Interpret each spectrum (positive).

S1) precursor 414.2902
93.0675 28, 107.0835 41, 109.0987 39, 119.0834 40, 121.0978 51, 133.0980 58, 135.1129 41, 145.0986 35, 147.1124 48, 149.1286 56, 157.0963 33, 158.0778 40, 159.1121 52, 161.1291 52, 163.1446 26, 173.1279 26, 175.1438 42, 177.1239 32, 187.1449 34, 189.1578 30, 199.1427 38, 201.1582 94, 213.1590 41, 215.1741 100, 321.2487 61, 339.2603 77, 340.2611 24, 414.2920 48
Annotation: Neutral losses: C2H5NO2 to 339.2603. Small ions: 147.1124 C6H15N2O2+. No formula scored well. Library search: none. Observed at 5.8 min.

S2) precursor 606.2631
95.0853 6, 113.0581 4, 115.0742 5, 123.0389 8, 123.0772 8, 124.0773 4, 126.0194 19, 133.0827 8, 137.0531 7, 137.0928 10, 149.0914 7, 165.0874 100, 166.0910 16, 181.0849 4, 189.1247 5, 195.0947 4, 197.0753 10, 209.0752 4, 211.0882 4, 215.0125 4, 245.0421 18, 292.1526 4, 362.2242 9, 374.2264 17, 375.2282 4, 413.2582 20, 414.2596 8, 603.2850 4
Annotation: Small ions: 149.0914 C5H13N2O3+, 126.0194 C5H4NO3+. No formula scored well. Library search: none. Observed at 5.9 min.

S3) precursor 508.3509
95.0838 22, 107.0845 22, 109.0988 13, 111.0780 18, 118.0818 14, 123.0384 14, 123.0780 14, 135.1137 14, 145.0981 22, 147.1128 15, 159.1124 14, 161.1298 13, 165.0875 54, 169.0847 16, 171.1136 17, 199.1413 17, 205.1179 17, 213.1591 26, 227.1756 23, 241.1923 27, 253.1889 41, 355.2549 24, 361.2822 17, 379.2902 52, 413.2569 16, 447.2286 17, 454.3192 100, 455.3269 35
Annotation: Neutral losses: 3 H2O to 454.3192. No formula scored well. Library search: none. Observed at 6.1 min.

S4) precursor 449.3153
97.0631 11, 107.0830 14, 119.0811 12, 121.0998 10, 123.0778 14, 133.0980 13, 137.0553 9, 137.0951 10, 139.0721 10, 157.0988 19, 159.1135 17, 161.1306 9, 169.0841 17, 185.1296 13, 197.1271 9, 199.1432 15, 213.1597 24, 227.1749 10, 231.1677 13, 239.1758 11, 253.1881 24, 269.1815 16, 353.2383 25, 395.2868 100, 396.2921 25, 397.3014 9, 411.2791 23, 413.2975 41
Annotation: Neutral losses: 2 H2O to 413.2975, 3 H2O to 395.2868. No formula scored well. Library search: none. Observed at 6.3 min.

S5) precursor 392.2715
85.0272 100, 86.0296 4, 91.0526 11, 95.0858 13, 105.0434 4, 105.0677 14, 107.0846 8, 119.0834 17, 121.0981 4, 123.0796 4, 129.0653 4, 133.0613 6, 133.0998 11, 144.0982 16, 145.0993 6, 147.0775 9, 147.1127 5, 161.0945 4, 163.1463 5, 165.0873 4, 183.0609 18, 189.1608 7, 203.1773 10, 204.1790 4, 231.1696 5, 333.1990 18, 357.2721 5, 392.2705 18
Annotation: Neutral losses: C3H9N to 333.1990. Small ions: 95.0858 C7H11+. No formula scored well. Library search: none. Observed at 6.5 min.

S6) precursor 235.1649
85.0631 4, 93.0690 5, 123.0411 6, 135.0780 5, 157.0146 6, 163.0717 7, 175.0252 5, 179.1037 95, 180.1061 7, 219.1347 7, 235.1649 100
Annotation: Neutral losses: C4H8 to 179.1037. Tentative formulas, best first: C10H23N2O4+ 0.13. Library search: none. Observed at 7.0 min.

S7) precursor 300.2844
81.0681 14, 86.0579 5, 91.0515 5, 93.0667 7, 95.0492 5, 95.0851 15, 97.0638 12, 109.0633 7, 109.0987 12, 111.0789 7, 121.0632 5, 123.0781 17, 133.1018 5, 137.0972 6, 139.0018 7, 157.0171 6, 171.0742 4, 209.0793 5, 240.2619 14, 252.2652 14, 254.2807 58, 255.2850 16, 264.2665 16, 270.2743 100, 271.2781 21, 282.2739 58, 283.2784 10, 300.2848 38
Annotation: Neutral losses: H2O to 282.2739, CH2O to 270.2743, CH2O2 to 254.2807, C2H4O2 to 240.2619. No formula scored well. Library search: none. Observed at 7.0 min.

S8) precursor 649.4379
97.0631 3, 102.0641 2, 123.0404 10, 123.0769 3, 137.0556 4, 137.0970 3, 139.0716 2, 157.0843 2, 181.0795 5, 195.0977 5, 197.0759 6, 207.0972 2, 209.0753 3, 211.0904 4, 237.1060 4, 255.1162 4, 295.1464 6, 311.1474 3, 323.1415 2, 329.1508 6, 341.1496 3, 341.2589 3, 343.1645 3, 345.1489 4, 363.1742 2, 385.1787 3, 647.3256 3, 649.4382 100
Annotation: Ion formula probably C33H62NO11+. The selected precursor is its M+1 isotope peak. Observed at 7.5 min.

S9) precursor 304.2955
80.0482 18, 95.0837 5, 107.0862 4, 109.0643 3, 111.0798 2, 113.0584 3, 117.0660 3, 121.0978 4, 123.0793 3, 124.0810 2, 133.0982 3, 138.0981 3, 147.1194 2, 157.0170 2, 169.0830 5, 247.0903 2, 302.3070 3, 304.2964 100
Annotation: Tentative formulas, best first: C16H38N3O2+ 0.09. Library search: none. Observed at 8.0 min.

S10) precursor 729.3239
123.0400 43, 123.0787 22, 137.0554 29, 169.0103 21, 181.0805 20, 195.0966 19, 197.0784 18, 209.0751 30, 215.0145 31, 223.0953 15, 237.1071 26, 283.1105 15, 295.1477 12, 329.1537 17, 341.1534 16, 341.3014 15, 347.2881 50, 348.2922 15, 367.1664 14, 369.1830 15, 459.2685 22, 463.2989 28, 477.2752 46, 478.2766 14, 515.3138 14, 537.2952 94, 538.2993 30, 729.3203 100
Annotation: No formula scored well. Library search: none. Observed at 8.3 min.

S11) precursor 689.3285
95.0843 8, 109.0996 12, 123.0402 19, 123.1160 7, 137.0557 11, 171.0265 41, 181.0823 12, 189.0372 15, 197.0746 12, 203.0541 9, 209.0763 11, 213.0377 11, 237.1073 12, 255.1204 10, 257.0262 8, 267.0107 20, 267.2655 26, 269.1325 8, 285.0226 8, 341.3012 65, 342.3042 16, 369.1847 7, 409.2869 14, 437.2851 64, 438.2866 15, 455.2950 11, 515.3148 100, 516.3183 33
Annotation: No formula scored well. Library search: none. Observed at 8.3 min.

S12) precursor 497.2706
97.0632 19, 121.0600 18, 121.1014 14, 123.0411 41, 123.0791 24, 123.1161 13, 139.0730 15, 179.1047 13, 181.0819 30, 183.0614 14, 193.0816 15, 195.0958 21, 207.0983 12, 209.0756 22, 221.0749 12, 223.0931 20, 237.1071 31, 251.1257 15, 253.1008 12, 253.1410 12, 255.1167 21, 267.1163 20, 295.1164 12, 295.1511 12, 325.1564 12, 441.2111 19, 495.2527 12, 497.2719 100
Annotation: Neutral losses: C4H8 to 441.2111. Small ions: 121.1014 C9H13+. No formula scored well. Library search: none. Observed at 8.4 min.

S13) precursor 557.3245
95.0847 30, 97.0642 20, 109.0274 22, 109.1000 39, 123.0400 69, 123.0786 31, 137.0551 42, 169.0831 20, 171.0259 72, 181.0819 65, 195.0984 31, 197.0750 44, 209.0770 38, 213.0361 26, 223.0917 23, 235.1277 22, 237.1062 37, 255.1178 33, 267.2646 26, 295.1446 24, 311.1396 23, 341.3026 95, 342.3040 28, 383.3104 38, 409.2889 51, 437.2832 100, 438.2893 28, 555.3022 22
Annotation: No formula scored well. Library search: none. Observed at 8.5 min.

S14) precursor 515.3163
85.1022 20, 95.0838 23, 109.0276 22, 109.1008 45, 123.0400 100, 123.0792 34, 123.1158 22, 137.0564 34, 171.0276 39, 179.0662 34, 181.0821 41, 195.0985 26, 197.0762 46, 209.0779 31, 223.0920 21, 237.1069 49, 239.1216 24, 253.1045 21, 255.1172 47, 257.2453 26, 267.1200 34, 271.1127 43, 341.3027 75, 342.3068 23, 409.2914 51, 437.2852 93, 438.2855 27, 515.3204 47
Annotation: Small ions: 85.1022 C6H13+. Tentative formulas, best first: C26H47N2O6S+ 0.31. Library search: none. Observed at 8.8 min.

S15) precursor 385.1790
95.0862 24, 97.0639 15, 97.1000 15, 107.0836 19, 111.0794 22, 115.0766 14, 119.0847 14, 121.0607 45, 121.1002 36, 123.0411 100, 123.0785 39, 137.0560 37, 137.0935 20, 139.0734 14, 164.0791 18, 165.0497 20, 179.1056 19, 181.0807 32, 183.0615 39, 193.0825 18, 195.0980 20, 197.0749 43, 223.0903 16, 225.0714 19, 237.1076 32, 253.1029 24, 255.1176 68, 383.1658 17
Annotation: Small ions: 115.0766 C6H11O2+, 97.1000 C7H13+, 95.0862 C7H11+. No formula scored well. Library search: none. Observed at 8.9 min.

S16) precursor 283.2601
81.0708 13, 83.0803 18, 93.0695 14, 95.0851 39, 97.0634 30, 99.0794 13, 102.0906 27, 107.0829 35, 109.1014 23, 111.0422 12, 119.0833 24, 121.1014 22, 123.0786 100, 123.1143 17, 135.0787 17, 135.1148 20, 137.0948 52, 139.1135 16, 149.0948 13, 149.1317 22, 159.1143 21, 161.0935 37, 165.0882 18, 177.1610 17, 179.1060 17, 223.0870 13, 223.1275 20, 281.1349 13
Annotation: Small ions: 81.0708 C6H9+. No formula scored well. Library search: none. Observed at 9.0 min.

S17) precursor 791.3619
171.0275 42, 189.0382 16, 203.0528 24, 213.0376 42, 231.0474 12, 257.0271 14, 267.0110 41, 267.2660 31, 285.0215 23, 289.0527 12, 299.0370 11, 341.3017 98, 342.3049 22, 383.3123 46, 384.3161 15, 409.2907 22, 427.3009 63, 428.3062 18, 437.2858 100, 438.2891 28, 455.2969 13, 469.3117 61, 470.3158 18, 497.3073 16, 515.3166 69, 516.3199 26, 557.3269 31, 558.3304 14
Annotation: No formula scored well. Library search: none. Observed at 9.0 min.

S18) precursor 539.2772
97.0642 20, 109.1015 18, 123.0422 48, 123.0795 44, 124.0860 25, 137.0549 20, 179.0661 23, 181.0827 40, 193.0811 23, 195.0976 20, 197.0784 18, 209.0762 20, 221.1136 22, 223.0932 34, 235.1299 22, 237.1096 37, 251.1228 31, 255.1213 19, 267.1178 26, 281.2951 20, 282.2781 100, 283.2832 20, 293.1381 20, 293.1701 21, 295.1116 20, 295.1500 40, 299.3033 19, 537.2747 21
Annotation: Small ions: 109.1015 C8H13+. No formula scored well. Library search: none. Observed at 10.5 min.

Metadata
Species: Homo sapiens
Instrument: maXis
Sample: material: feces (swab extract); extract: 90% ethanol, resuspended in 50% methanol; method: C18 RP-UHPLC, positive ESI, Bruker maXis Impact HD
Project: feeding study
Repository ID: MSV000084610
